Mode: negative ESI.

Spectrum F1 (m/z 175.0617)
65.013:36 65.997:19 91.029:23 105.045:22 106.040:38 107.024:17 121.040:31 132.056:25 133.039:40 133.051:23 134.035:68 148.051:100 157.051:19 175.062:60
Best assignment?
Mass differences fit H2O to 157.051, HCN to 148.051, C2H2O to 133.051, HNCO to 132.056. Small ions: 157.051 C8H5N4-. No confident formula. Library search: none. RT = 553 s

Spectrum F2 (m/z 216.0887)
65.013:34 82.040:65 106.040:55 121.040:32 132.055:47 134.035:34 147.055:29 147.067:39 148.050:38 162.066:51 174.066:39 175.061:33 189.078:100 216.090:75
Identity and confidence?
Tentative composition C10H10N5O-. RT = 544 s.
Peak formulas, by exact mass: 65.013 = C3HN2- (C7H9N3O lost); 82.040 = C3H4N3- (C7H6N2O lost); 106.040 = C5H4N3- (C5H6N2O lost); 121.040 = C6H5N2O- (C4H5N3 lost); 132.055 = C7H6N3- (C3H4N2O lost); 134.035 = C6H4N3O- (C4H6N2 lost); 147.055 = C6H5N5-•; 147.067 = C7H7N4- (C3H3NO lost); 148.050 = C7H6N3O- (C3H4N2 lost); 162.066 = C8H8N3O- (C2H2N2 lost); 174.066 = C9H8N3O- (CH2N2 lost); 175.061 = C8H7N4O- (C2H3N lost); 189.078 = C9H9N4O- (HCN lost); 216.090 = C10H10N5O- precursor

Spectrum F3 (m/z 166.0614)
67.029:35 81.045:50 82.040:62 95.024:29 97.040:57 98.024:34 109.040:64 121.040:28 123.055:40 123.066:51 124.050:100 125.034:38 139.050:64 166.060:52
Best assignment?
Mass differences fit HCN to 139.050, C2H2O to 124.050, HNCO to 123.055, CH3NO to 121.040. No confident formula. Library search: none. RT = 544 s

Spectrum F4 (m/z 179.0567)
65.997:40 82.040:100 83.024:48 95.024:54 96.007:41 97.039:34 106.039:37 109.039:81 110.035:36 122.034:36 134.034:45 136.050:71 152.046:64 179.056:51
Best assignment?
Mass differences fit HCN to 152.046, HNCO to 136.050, CH3NO to 134.034. Small ions: 152.046 C6H6N3O2-. No confident formula. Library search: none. RT = 552 s

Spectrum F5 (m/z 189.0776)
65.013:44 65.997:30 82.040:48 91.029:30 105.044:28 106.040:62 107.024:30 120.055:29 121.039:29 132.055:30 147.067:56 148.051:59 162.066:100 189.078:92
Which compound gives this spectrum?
Mass differences fit HCN to 162.066, C2H2O to 147.067. Small ions: 162.066 C8H8N3O-, 148.051 C7H6N3O-. No confident formula. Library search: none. RT = 545 s

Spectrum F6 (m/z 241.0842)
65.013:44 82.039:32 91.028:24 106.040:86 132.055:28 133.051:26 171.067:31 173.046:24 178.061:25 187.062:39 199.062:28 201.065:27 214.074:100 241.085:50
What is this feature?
Tentative composition C11H9N6O-. RT = 553 s.
Peak formulas, by exact mass: 106.040 = C5H4N3- (C6H5N3O lost); 133.051 = C6H5N4- (C5H4N2O lost); 171.067 = C9H7N4- (C2H2N2O lost); 173.046 = C8H5N4O- (C3H4N2 lost); 178.061 = C6H6N6O-•; 187.062 = C9H7N4O- (C2H2N2 lost); 199.062 = C10H7N4O- (CH2N2 lost); 201.065 = C9H7N5O-•; 241.085 = C11H9N6O- precursor

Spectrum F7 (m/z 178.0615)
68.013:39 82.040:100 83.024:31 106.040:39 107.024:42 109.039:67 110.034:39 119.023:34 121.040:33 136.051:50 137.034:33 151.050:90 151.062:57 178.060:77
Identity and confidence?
Tentative composition C8H8N3O2-. RT = 541 s.
Peak formulas, by exact mass: 68.013 = C3H2NO- (C5H6N2O lost); 82.040 = C3H4N3- (C5H4O2 lost); 107.024 = C5H3N2O- (C3H5NO lost); 121.040 = C6H5N2O- (C2H3NO lost); 136.051 = C6H6N3O- (C2H2O lost); 137.034 = C6H5N2O2- (C2H3N lost); 151.050 = C7H7N2O2- (HCN lost); 178.060 = C8H8N3O2- precursor

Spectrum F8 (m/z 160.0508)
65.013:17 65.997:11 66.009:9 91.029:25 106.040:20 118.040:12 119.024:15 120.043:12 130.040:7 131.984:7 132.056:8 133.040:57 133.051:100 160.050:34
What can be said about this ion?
Ion formula C8H6N3O-; adduct and structure open. May be an in-source fragment. RT = 551 s.
Peak formulas, by exact mass: 65.013 = C3HN2- (C5H5NO lost); 91.029 = C5H3N2- (C3H3NO lost); 106.040 = C5H4N3- (C3H2O lost); 118.040 = C6H4N3- (C2H2O lost); 130.040 = C7H4N3- (CH2O lost); 132.056 = C7H6N3- (CO lost); 133.040 = C7H5N2O- (HCN lost); 160.050 = C8H6N3O- precursor

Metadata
Organism: Homo sapiens
Acquired on: Thermo Q Exactive HF hybrid Orbitrap
Run details: material: stool; method: reversed phase C18, negative mode, targeted PRM, derivatized SCFA; clinical group: no peanut allergy; time: infancy; treatment: control_infant; chromatography: Reversed phase; Acquity BEH C18 (150 x 2mm, 1.7um)
Dataset: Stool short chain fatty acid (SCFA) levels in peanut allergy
